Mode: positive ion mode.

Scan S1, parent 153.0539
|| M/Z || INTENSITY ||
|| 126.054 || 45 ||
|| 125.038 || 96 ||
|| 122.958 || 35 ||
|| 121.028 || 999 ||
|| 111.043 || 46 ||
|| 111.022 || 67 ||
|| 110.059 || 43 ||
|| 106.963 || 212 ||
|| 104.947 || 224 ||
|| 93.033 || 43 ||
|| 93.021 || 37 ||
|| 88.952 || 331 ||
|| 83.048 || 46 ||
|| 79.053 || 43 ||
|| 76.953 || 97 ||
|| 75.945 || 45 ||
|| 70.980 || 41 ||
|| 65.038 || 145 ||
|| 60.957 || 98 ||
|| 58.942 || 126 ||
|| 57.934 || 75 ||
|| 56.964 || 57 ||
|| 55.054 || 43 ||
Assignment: Neutral losses: CH4O to 121.028. Likely formula C8H8O3 ([M+H]+, ion C8H9O3+). (p = 0.73). RT = 14.4 min.
Chance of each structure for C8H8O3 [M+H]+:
Methyl salicylate, COC(=O)c1ccccc1O: 0.45
2-(1-methoxyethylidene)cyclopent-4-ene-1,3-dione, COC(C)=C1C(=O)C=CC1=O: 0.03
other: 0.52

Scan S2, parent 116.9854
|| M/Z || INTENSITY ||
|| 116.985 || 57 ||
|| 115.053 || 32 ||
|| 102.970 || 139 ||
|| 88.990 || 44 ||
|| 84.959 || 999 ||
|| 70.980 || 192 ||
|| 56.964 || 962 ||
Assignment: Reads as inorganic or metal-containing ion. (p = 0.80). RT = 14.4 min

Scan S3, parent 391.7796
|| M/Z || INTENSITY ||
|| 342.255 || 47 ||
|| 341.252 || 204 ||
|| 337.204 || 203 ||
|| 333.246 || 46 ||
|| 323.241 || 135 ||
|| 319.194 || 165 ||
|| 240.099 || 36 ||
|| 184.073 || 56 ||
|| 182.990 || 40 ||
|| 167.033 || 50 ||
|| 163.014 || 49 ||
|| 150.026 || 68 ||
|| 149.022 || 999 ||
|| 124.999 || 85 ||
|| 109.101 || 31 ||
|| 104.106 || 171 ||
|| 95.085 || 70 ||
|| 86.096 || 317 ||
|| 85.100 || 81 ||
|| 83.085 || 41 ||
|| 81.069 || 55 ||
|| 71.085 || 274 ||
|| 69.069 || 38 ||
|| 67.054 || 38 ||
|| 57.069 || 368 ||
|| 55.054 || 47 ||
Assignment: By mass alone: 86.096 C5H12N+, 71.085 C5H11+, 57.069 C4H9+. RT = 14.5 min

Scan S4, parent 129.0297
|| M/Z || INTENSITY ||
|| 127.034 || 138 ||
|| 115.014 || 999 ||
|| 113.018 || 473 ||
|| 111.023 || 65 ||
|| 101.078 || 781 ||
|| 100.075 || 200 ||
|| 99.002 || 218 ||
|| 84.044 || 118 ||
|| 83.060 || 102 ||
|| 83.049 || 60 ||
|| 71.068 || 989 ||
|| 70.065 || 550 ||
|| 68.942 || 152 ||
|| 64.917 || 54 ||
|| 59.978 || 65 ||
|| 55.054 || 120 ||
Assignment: Reads as magnesium adduct ion (MgC6H5N2+). (p = 0.91). RT = 14.5 min

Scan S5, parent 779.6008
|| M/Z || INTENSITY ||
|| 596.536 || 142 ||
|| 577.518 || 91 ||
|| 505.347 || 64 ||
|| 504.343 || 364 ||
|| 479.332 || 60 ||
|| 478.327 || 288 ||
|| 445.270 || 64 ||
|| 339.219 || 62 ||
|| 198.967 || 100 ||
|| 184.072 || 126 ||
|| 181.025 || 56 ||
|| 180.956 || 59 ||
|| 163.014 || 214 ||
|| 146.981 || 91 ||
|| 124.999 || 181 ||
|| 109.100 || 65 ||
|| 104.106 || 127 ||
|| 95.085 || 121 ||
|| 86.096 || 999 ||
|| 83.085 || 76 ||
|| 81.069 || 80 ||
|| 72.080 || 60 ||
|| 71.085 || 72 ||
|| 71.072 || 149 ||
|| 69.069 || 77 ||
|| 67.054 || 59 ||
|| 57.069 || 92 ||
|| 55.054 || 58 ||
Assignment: Likely the lipid SM 38:2;O2 (C43H85N2O6P, [M+Na]+). This ion alone may not settle the call. (p = 0.78). RT = 14.5 min

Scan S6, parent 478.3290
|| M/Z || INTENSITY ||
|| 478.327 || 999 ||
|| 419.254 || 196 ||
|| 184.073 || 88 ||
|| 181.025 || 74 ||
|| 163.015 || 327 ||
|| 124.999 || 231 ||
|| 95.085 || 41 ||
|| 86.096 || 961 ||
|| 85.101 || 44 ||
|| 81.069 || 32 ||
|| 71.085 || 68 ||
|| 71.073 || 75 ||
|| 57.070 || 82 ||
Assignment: Neutral losses: C3H9N to 419.254. A weak lead: LPC 16:0, C24H50NO7P, [M+H-H2O]+. (p = 0.56). RT = 14.5 min

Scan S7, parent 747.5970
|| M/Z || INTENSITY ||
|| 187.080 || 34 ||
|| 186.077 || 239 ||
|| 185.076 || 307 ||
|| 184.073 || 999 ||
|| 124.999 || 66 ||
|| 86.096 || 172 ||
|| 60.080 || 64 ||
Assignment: By mass alone: 86.096 C5H12N+, 60.080 C3H10N+. Candidate ion formulas, none certain: C41H84N2O7P+ 0.19. RT = 14.5 min

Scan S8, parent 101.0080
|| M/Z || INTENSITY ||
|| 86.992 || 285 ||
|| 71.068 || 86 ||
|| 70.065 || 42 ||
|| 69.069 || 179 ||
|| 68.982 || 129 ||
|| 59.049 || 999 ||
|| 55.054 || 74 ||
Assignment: Reads as magnesium adduct ion (MgC2H5O3+). This scan alone may not settle the call. (p = 0.95). RT = 14.5 min

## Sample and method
Source: Homo sapiens
Instrument: Orbitrap Fusion Lumos
Study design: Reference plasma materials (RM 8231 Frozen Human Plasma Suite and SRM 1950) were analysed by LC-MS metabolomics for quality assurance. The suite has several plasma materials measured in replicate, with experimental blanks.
This injection: method: C18 HSS T3, positive mode; extract: cold ethanol protein precipitation; material: plasma (NIST SRM 1950)
Title: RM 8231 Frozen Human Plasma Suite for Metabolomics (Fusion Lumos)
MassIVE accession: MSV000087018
